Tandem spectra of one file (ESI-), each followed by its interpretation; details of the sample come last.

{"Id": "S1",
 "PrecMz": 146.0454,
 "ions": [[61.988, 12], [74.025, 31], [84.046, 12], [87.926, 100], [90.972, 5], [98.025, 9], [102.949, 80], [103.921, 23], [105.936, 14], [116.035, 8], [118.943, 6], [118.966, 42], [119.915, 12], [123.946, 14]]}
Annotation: No formula scored well. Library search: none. Observed at 1.4 min. CE 40.

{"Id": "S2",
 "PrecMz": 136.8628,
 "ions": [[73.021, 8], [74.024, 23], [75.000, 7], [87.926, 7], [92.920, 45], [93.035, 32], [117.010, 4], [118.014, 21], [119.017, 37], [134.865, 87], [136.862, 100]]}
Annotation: Reads as inorganic or metal-containing ion. The spectrum may be mixed. Observed at 1.4 min. CE 40.

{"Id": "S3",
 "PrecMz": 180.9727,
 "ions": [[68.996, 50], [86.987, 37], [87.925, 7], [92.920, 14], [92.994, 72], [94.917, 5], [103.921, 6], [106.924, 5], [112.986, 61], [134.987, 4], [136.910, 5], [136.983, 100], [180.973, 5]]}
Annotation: Reads as inorganic or metal-containing ion. Observed at 1.4 min. CE 40.

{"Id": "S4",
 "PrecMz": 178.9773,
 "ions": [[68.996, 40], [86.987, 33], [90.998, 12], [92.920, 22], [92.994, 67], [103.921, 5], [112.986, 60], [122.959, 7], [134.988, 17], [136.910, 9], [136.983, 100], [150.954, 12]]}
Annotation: Reads as inorganic or metal-containing ion. The spectrum may be mixed. Observed at 1.4 min. CE 40.

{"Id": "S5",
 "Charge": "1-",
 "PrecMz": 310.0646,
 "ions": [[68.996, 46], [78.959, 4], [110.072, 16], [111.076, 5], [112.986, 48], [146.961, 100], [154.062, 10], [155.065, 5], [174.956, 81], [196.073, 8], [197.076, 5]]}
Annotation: No formula scored well. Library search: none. Observed at 1.3 min. CE 40.

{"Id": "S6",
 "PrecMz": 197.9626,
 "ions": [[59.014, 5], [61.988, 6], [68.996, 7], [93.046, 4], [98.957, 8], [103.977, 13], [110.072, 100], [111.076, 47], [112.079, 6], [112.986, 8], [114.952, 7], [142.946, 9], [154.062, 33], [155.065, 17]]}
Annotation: No formula scored well. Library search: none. The spectrum may be mixed. Observed at 1.4 min. CE 40.

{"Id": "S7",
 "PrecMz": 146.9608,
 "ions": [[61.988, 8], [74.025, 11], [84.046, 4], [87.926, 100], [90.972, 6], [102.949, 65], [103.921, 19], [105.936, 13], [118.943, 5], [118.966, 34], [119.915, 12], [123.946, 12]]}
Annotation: Reads as inorganic or metal-containing ion. The spectrum may be mixed. Observed at 1.4 min. CE 40.

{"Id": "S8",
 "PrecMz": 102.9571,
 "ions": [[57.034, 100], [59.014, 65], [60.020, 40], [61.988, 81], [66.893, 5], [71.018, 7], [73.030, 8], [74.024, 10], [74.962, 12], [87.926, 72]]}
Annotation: No formula scored well. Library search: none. The spectrum may be mixed. Observed at 1.4 min. CE 40.

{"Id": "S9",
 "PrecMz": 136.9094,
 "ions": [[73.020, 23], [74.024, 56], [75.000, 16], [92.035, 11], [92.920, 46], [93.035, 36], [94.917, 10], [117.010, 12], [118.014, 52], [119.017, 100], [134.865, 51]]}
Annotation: Reads as inorganic or metal-containing ion. This scan alone may not settle the call. The spectrum may be mixed. Observed at 1.4 min. CE 40.

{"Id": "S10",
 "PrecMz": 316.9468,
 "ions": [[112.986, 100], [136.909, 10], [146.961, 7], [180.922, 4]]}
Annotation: Reads as inorganic or metal-containing ion. Observed at 1.4 min. CE 40.

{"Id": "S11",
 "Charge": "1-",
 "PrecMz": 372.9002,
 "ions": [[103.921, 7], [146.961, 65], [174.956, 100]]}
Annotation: Reads as inorganic or metal-containing ion. Observed at 1.4 min. CE 40.

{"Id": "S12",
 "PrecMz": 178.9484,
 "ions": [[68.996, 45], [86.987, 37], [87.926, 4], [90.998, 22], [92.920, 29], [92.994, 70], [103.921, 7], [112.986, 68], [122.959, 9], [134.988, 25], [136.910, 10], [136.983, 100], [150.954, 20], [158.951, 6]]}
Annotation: Reads as inorganic or metal-containing ion. The spectrum may be mixed. Observed at 1.4 min. CE 40.

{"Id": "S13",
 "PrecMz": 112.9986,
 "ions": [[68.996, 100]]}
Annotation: Ion C3HN2O3-, likely [M-H]- of C3H2N2O3; structure open. Some main peaks are unassigned, so the spectrum may be mixed. The spectrum may be mixed. Observed at 1.4 min. CE 40.

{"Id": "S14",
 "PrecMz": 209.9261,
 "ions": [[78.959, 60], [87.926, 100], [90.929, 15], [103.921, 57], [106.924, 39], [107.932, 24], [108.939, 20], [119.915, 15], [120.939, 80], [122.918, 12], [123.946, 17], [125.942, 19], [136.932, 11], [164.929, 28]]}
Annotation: Reads as inorganic or metal-containing ion. Observed at 1.4 min. CE 40.

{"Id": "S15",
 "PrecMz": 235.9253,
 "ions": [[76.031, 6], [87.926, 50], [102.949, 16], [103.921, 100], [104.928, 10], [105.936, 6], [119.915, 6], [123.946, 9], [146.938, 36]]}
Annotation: Reads as inorganic or metal-containing ion. Observed at 1.4 min. CE 40.

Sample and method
Organism: Caenorhabditis elegans
Preparation in this study: Pooled samples resuspended in 120 uL water; HSS T3 UPLC, water/acetonitrile with 0.1% formic acid gradient; Q Exactive Orbitrap, positive and negative, 70-1000 m/z, data-dependent MS/MS.
Treatment: heat shock
Fraction: 4.5-5 min
Method: negative mode
Sample metadata: fractionation: fraction 4.5-5 min
Data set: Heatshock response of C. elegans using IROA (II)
